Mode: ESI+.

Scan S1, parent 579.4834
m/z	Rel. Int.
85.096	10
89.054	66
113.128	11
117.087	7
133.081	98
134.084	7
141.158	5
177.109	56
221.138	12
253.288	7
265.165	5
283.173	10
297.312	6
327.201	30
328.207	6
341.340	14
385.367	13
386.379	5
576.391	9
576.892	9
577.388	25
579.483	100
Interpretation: The ion is C32H67O8+. Some main peaks are unassigned, so the spectrum may be mixed. It comes off at 6.1 min.

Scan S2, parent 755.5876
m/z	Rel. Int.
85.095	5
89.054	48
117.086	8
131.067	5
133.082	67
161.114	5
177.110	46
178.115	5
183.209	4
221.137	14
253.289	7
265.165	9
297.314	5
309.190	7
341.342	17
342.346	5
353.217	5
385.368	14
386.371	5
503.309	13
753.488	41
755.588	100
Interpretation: The ion is C40H83O12+. It comes off at 6.0 min.

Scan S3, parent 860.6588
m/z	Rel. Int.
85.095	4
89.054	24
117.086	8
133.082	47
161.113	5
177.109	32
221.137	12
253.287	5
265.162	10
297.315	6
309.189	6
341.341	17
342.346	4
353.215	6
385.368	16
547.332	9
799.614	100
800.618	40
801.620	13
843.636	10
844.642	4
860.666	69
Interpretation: Tentatively CCCCCCCCCCCCCCCCCCOCCOCCOCCOCCOCCOCCOCCOCCOCCOCCOCCOCCOCCO or a related isomer (C44H90O14, [M+NH4]+). It comes off at 6.0 min.

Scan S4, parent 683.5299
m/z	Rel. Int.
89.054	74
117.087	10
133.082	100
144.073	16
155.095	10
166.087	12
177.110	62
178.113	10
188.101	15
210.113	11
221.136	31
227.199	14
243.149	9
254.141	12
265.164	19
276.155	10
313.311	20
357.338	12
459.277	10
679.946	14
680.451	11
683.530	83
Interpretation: Ion formula probably C36H75O11+. A better scan would help confirm this. Some main peaks are unassigned, so the spectrum may be mixed. It comes off at 5.6 min.

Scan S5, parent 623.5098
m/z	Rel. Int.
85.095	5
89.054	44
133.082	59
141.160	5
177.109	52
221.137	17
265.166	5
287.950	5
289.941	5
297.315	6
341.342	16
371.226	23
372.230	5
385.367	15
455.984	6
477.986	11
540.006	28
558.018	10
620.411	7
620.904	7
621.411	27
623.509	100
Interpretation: Ion C34H71O9+, likely [M+H]+ of C34H70O9; structure open. It comes off at 6.0 min.

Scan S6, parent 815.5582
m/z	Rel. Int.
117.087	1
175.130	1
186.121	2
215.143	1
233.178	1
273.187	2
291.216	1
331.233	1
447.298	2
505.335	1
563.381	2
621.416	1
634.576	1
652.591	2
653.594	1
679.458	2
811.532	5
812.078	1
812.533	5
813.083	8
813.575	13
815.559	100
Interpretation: Ion formula probably C46H81NaO8P+. Another ion of the same compound would help confirm this. It comes off at 6.3 min.

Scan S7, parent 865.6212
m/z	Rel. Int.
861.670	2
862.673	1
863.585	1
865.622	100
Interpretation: Ion formula probably C44H90NaO14+. Another ion of the same compound would help confirm this. It comes off at 5.9 min.

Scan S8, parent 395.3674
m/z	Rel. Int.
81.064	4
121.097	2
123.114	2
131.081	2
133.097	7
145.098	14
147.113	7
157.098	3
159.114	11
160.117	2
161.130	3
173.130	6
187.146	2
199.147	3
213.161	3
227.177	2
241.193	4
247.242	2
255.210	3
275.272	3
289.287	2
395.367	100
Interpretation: Ion formula probably C29H47+. A better scan would help confirm this. It comes off at 6.0 min.

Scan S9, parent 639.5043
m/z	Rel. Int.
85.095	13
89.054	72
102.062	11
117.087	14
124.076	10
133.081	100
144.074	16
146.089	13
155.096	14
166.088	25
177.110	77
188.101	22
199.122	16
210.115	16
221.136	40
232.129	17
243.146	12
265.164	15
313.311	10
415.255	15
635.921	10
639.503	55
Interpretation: Ion formula probably C34H71O10+. A better scan would help confirm this. Some main peaks are unassigned, so the spectrum may be mixed. It comes off at 5.6 min.

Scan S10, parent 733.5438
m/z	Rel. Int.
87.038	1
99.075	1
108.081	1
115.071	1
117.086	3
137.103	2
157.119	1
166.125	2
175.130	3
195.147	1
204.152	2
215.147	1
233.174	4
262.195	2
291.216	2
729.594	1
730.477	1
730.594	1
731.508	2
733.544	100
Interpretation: Ion formula probably C38H78NaO11+. Another ion of the same compound would help confirm this. It comes off at 6.0 min.

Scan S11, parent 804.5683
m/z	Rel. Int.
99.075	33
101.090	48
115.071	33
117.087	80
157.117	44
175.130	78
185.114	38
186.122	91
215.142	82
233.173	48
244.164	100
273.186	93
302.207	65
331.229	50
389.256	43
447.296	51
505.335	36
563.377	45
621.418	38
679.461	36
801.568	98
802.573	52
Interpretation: Ion formula probably C45H79N3O7P+. Another ion of the same compound would help confirm this. It comes off at 6.3 min.
Fragment ions: 186.122 = C8H16N3O2+ | 215.142 = C15H19O+ | 233.173 = C12H25O4+ | 244.164 = C11H22N3O3+ | 273.186 = C18H25O2+ | 505.335 = C25H50N2O6P+ | 563.377 = C28H56N2O7P+ | 679.461 = C39H68O7P+

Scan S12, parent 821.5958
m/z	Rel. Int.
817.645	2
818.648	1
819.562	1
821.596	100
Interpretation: Ion formula probably C42H86NaO13+. Another ion of the same compound would help confirm this. It comes off at 6.0 min.

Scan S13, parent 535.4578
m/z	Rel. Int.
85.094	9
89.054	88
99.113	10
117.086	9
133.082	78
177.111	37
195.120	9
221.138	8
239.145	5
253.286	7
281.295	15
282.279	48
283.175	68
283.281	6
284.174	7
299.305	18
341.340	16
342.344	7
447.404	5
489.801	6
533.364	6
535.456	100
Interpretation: Ion formula probably C30H63O7+. Some main peaks are unassigned, so the spectrum may be mixed. It comes off at 6.1 min.

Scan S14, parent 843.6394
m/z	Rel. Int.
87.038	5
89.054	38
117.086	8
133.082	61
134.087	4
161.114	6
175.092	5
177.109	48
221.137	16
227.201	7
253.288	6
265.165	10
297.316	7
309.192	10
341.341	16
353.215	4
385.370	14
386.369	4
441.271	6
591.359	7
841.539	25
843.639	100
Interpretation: Ion formula probably C44H91O14+. Some main peaks are unassigned, so the spectrum may be mixed. It comes off at 6.0 min.

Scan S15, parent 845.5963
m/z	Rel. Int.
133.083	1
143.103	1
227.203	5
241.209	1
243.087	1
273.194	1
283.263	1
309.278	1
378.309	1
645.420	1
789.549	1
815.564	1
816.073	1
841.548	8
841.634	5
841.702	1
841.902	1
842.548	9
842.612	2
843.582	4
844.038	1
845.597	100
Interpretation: Ion formula probably C44H86NaO13+. A better scan would help confirm this. It comes off at 6.3 min.

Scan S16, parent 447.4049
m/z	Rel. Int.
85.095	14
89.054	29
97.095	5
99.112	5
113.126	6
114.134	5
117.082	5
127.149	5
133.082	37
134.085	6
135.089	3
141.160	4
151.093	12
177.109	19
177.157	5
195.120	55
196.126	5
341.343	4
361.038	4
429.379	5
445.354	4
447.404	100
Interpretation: Ion C26H55O5+, likely [M+H]+ of C26H54O5; structure open. It comes off at 6.1 min.

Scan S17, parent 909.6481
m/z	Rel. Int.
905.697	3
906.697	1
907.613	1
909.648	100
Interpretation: Ion formula probably C46H94NaO15+. Another ion of the same compound would help confirm this. It comes off at 5.9 min.

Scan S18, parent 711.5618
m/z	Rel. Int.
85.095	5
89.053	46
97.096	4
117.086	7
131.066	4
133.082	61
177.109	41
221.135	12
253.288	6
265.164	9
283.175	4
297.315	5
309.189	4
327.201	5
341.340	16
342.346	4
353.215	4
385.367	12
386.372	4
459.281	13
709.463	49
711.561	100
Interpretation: The ion is C38H79O11+. Some main peaks are unassigned, so the spectrum may be mixed. It comes off at 6.0 min.

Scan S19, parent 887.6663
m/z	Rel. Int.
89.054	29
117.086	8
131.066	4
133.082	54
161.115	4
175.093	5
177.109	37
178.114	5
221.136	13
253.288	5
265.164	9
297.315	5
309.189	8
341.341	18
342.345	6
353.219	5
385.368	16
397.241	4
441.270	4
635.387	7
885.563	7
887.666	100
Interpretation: Ion formula probably C46H95O15+. It comes off at 5.9 min.

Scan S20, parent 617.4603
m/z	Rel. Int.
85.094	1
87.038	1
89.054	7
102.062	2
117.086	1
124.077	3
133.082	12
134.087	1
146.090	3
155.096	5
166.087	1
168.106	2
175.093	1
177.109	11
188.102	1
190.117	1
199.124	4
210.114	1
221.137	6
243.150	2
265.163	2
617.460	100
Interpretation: The ion is C32H66NaO9+. Another ion of the same compound would help confirm this. It comes off at 5.7 min.

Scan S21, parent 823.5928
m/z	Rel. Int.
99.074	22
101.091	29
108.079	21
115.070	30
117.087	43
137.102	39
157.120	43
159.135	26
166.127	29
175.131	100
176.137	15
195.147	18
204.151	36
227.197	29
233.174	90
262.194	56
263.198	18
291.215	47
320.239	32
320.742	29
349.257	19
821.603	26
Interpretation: A weak lead: PC 38:6, C46H80NO8P, [M+NH4]+. Another ion of the same compound would help confirm this. It comes off at 6.4 min.
Fragment ions: 108.079 = C7H10N+ | 175.131 = C9H19O3+ | 195.147 = C11H19N2O+ | 227.197 = C14H27O2+ | 233.174 = C12H25O4+ | 291.215 = C15H31O5+

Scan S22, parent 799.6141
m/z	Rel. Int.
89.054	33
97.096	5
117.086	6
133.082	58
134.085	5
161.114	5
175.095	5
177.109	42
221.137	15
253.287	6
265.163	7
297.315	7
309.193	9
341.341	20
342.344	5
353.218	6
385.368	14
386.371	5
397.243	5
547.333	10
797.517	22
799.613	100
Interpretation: Ion formula probably C42H87O13+. Some main peaks are unassigned, so the spectrum may be mixed. It comes off at 6.0 min.

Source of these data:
Organism: Homo sapiens
Acquired on: maXis
This injection: clinical group: healthy; material: skin
Title: DrugMetabolism
Tags: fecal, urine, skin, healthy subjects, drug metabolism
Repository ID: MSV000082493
